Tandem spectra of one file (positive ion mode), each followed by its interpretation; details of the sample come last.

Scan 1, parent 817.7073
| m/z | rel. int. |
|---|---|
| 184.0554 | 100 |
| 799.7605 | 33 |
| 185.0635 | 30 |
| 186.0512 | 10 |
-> Ion formula probably C47H96N2O6P+. What was isolated is the M+2 isotope of that ion. It comes off at 1464 s.

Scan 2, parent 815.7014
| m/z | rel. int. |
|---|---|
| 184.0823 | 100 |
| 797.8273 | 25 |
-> Composition C47H96N2O6P+; not identified further. It comes off at 1470 s.

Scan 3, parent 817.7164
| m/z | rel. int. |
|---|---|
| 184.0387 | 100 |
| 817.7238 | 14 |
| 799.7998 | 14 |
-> Ion formula probably C47H98N2O6P+. A better scan would help confirm this. It comes off at 1472 s.

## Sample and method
Instrument: LTQ Velos ETD
Run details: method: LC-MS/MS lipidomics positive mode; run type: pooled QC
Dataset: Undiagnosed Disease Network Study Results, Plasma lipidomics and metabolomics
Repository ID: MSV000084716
